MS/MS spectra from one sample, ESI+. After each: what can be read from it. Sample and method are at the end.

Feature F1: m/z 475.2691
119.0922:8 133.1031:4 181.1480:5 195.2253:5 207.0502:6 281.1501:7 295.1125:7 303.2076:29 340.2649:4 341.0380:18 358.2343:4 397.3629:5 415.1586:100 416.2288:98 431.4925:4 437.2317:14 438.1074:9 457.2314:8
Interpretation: Best ion formula, uncertain: C28H35N4O3+. A better scan would help confirm this. Much of the strong signal is not assigned to this ion. Retention time: 4.0 min.

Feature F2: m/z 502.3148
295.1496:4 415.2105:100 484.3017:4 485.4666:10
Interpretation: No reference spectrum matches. Candidate ion formulas, none certain: C29H44NO6+, score 0.86. If right, neutral C29H43NO6, [M+H]+. Retention time: 4.1 min.

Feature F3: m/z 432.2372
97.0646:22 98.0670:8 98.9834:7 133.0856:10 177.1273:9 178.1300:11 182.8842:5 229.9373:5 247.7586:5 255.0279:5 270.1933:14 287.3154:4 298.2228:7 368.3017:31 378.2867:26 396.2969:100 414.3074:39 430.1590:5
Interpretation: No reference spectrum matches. Formula: undetermined. Fragments with one fitting formula: 133.0856 C6H13O3+, 97.0646 C6H9O+. Retention time: 4.3 min.

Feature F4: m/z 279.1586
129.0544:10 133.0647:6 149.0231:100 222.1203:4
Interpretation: Likely formula C16H22O4 ([M+H]+, ion C16H23O4+). Likely class: Benzene and substituted derivatives. Retention time: 4.3 min.
Candidates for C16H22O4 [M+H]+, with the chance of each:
  Dibutyl phthalate, CCCCOC(=O)c1ccccc1C(=O)OCCCC 0.30
  Diisobutyl phthalate, CC(C)COC(=O)c1ccccc1C(=O)OCC(C)C 0.07
  MEHP, CCCCC(CC)COC(=O)c1ccccc1C(=O)O 0.05
  not listed 0.58

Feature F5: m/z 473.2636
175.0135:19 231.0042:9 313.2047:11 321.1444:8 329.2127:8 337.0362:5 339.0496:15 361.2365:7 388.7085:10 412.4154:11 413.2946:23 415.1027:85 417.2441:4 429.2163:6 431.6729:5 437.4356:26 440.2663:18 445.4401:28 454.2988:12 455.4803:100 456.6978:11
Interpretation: Best ion formula, uncertain: C26H37N2O6+. A better scan would help confirm this. Much of the strong signal is not assigned to this ion. Retention time: 4.5 min.

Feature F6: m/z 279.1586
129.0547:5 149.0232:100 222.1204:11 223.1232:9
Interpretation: Assigned ions: 149.0232 C8H5O3+, 129.0547 C6H9O3+. Likely formula C16H22O4 ([M+H]+, ion C16H23O4+). Likely class: Benzene and substituted derivatives. Retention time: 4.5 min.
Candidates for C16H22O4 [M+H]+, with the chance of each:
  Dibutyl phthalate, CCCCOC(=O)c1ccccc1C(=O)OCCCC 0.30
  Diisobutyl phthalate, CC(C)COC(=O)c1ccccc1C(=O)OCC(C)C 0.11
  MEHP, CCCCC(CC)COC(=O)c1ccccc1C(=O)O 0.07
  Octyl hydrogen phthalate, CCCCCCCCOC(=O)c1ccccc1C(=O)O 0.05
  not listed 0.47

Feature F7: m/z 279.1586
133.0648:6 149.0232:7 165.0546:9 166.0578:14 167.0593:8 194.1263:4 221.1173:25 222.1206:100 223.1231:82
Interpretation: Likely formula C16H22O4 ([M+H]+, ion C16H23O4+). Retention time: 4.7 min.

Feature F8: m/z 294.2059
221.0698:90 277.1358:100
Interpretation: Best ion formula, uncertain: C17H28NO3+. Much of the strong signal is not assigned to this ion. Retention time: 4.8 min.

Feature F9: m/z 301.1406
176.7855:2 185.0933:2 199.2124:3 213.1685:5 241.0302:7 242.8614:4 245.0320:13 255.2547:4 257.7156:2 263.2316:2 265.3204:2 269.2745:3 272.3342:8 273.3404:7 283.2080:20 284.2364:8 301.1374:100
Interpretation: Ion formula C16H22NaO4+; adduct and structure open. This ion alone may not settle the call. Retention time: 4.9 min.

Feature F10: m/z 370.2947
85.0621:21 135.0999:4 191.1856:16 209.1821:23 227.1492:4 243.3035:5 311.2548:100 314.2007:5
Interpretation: Ion formula C21H40NO4+; adduct and structure open. A better scan would help confirm this. Much of the strong signal is not assigned to this ion. Retention time: 4.9 min.

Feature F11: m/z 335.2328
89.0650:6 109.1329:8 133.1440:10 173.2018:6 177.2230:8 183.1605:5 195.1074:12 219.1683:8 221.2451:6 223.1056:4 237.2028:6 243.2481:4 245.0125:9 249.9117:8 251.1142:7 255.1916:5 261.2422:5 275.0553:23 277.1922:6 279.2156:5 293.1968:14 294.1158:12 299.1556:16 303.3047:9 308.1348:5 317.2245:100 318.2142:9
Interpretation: Best ion formula, uncertain: C19H31N2O3+. A better scan would help confirm this. Retention time: 4.9 min.

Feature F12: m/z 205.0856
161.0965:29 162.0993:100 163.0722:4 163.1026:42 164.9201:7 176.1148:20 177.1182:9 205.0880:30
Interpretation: Best ion formula, uncertain: C12H13O3+. A better scan would help confirm this. Retention time: 5.0 min.

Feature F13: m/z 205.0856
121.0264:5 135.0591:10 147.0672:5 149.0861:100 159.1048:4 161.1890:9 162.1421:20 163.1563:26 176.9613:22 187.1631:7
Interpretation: Best ion formula, uncertain: C12H13O3+. A better scan would help confirm this. Much of the strong signal is not assigned to this ion. Retention time: 5.0 min.

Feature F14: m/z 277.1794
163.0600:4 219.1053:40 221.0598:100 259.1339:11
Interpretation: Ion formula C17H25O3+; adduct and structure open. A better scan would help confirm this. Much of the strong signal is not assigned to this ion. Retention time: 5.0 min.

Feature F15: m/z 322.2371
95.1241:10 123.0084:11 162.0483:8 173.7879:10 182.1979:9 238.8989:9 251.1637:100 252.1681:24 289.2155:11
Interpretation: Ion formula C19H32NO3+; adduct and structure open. A better scan would help confirm this. Retention time: 5.2 min.

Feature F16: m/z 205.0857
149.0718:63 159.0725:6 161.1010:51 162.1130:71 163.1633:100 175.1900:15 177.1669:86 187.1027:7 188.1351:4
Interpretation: Best ion formula, uncertain: C12H13O3+. A better scan would help confirm this. Much of the strong signal is not assigned to this ion. Retention time: 5.2 min.

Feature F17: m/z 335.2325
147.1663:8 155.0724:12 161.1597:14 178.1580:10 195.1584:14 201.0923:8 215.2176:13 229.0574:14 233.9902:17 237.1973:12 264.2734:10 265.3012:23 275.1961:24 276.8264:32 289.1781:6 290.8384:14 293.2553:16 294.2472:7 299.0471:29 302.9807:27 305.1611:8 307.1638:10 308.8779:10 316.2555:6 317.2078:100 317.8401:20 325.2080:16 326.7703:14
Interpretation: Best ion formula, uncertain: C19H31N2O3+. A better scan would help confirm this. Much of the strong signal is not assigned to this ion. Retention time: 5.3 min.

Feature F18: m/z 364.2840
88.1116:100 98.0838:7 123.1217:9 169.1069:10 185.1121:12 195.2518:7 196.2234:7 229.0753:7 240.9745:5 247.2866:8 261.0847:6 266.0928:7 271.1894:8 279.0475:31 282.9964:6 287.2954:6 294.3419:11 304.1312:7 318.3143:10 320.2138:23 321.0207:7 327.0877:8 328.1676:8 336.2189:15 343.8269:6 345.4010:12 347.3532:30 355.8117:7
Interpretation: Ion formula C22H38NO3+; adduct and structure open. Retention time: 5.3 min.

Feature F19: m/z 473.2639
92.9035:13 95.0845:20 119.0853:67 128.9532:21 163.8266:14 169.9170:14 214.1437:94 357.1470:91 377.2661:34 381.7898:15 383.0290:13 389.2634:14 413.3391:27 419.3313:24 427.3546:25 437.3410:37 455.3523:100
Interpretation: Best ion formula, uncertain: C26H37N2O6+. A better scan would help confirm this. Retention time: 5.3 min.

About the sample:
Organism or sample type: Homo sapiens
Preparation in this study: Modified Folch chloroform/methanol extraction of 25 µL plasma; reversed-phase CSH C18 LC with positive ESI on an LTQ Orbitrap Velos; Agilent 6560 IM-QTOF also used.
Material: plasma
Extract: modified Folch chloroform/methanol
Method: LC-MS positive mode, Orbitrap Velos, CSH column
Study: From prevention to disease perturbations: A multi-omic assessment of exercise and myocardial infarctions
MassIVE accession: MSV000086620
